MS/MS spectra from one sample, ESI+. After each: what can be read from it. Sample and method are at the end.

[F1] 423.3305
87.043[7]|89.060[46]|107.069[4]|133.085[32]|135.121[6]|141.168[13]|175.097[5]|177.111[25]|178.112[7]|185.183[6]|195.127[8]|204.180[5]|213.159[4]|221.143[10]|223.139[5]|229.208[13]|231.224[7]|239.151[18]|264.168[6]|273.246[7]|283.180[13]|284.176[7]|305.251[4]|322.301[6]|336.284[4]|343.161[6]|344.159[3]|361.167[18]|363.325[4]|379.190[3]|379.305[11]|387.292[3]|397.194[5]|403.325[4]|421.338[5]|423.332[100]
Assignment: C22H47O7+; most likely C22H46O7 as [M+H]+. No structure assigned. Eluted at 6.0 min.

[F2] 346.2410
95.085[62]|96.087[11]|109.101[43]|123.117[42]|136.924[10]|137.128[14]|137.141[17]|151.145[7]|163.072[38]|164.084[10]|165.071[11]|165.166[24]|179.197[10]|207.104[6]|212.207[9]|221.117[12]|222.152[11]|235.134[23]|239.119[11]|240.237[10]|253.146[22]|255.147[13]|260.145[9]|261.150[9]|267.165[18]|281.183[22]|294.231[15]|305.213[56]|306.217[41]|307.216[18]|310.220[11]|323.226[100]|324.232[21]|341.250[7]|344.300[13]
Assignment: Ion formula probably C18H36NO3S+. A better scan would help confirm this. Some main peaks are unassigned, so the spectrum may be mixed. Eluted at 6.1 min.

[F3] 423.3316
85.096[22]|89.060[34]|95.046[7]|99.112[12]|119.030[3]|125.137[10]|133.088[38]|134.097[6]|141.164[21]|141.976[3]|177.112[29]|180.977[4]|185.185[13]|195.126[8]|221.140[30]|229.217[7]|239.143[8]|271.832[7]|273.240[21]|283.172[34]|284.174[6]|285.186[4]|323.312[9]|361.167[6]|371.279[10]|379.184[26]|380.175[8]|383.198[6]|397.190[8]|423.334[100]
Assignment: Ion formula probably C22H47O7+. A better scan would help confirm this. Eluted at 6.0 min.

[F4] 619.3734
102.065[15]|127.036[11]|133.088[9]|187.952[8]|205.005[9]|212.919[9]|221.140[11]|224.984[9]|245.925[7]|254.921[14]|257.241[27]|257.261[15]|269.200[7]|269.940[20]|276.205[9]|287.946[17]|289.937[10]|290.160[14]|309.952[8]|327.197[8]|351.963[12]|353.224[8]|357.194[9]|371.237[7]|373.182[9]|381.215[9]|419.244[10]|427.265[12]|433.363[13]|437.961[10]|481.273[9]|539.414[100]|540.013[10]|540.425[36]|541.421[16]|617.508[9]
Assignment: Ion formula probably C28H59O12S+. This ion alone may not settle the call. Some main peaks are unassigned, so the spectrum may be mixed. Eluted at 6.0 min.

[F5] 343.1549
105.033[7] C7H5O+|163.075[100] C10H11O2+ (C10H12O3 lost)|164.078[15]|240.235[11]|341.214[4]|341.354[5]
Assignment: Tentatively Di(propylene glycol) dibenzoate, CC(COCC(C)OC(=O)c1ccccc1)OC(=O)c1ccccc1 or a related isomer (C20H22O5, [M+H]+). A better scan would help confirm this. Confidence 0.67. Eluted at 6.1 min.
Ranked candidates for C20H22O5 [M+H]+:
  Di(propylene glycol) dibenzoate, CC(COCC(C)OC(=O)c1ccccc1)OC(=O)c1ccccc1: 42%
  3-(3-benzoyloxypropoxy)propyl benzoate, O=C(OCCCOCCCOC(=O)c1ccccc1)c1ccccc1: 5%
  2-(2-benzoyloxypropoxy)propyl benzoate, CC(COC(=O)c1ccccc1)OCC(C)OC(=O)c1ccccc1: 4%
  none of these: 49%

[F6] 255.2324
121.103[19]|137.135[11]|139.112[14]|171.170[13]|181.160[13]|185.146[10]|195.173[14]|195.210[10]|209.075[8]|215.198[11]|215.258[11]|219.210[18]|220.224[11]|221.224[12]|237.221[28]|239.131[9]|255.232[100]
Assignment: Ion formula C16H31O2+; adduct and structure open. Eluted at 6.1 min.

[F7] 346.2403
83.086[5] C6H11+|85.101[12] C6H13+|97.101[80] C7H13+|119.085[15] C9H11+|125.132[38] C9H17+|129.084[15]|141.162[20]|153.163[11] C11H21+ (C7H15NO3S lost)|165.058[10] C6H13O3S+ (C12H23N lost)|167.180[44] C12H23+ (C6H13NO3S lost)|179.069[11]|181.197[10]|184.168[10] C11H22NO+ (C7H14O2S lost)|191.138[7]|193.093[11]|207.111[22]|221.116[8]|235.202[9]|236.134[10]|239.144[8]|241.231[8]|249.149[10]|253.069[8]|255.232[100] C16H31O2+ (C2H5NOS lost)|257.244[8]|268.203[9]|326.300[12]|327.245[7]|344.184[5]|344.290[10]|344.320[45]
Assignment: Ion formula probably C18H36NO3S+. Confidence 0.81. Eluted at 5.9 min.

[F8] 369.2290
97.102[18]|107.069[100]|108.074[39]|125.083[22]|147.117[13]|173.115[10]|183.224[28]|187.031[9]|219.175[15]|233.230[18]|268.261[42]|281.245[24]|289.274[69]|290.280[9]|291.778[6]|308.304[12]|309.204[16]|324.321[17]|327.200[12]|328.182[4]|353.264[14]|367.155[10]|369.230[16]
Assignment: Ion formula probably C17H37O6S+. A better scan would help confirm this. Eluted at 6.0 min.

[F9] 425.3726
97.105[3]|151.148[6] C11H19+|155.087[6]|175.150[6]|177.113[6]|205.199[4]|209.115[8]|297.233[5]|307.264[27] C20H35O2+ (C5H14N2O lost)|315.183[4]|322.311[100] C21H40NO+ (C4H9NO2 lost)|323.313[23]|324.291[9] C20H38NO2+ (C5H11NO lost)|347.315[4]|379.176[12]|379.451[5]|380.184[10]|383.191[6]|383.277[4]|386.175[4]|397.195[3]|402.192[6]|423.310[4]
Assignment: C25H49N2O3+; most likely C25H48N2O3 as [M+H]+. No structure assigned. Class: Carboxylic acids and derivatives. Confidence 0.74. Eluted at 6.1 min.
Ranked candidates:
  CCCCCCCCC=CCCCCCCCC(=O)NCCC[N+](C)(C)CC(=O)[O-] as [M+H]+: 38%
  CCCCCCCCC=CCCCCCCCC(=O)NCCC[N+](C)(C)CC(=O)O as [M]+: 11%
  none of these: 51%

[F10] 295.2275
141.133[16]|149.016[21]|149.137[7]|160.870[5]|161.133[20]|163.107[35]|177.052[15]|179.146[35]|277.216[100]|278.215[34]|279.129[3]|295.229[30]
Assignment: Ion formula C18H31O3+; adduct and structure open. Eluted at 6.1 min.

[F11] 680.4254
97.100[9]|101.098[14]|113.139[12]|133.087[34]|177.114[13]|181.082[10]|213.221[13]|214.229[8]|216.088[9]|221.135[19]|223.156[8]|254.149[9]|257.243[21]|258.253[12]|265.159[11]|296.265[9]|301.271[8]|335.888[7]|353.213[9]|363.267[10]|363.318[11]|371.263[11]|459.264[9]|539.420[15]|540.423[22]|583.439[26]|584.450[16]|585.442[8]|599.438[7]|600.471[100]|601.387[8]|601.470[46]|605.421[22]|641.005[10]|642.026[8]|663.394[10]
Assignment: Ion formula probably C30H66NO13S+. This ion alone may not settle the call. Eluted at 6.0 min.

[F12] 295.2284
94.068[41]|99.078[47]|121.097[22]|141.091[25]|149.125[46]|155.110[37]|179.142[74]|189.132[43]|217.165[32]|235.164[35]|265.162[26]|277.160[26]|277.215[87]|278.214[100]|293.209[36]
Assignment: Ion formula probably C18H31O3+. Eluted at 6.1 min.

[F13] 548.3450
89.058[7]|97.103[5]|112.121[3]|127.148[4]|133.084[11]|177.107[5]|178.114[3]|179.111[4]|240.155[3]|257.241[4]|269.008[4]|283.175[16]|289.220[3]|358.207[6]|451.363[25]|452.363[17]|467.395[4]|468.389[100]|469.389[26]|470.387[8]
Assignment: Ion formula probably C24H54NO10S+. Eluted at 5.9 min.

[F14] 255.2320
96.092[29]|97.068[19]|97.096[11]|111.119[20]|115.108[25]|119.033[7]|121.099[20]|138.141[27]|141.164[22] C10H21+ (C6H10O2 lost)|153.098[26]|157.123[25] C9H17O2+ (C7H14 lost)|163.149[11]|171.134[20]|177.164[23] C13H21+ (C3H10O2 lost)|181.159[24] C12H21O+ (C4H10O lost)|219.212[17]|236.840[7]|237.220[69] C16H29O+ (H2O lost)|255.231[100] C16H31O2+ precursor
Assignment: A weak lead: FA 16:1, C16H30O2, [M+H]+. Confidence 0.63. Eluted at 6.1 min.

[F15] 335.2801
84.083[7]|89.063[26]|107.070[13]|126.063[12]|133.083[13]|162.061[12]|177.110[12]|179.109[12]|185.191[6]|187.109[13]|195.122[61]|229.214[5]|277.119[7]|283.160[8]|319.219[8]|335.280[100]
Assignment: Ion formula probably C18H39O5+. Eluted at 6.0 min.

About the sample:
Sample origin: Homo sapiens
Acquired on: maXis
Preparation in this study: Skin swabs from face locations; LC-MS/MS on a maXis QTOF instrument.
Time: day 14, 0 hours after use
Treatment: Colgate facial cleanser
Material: facial skin swab
Dataset: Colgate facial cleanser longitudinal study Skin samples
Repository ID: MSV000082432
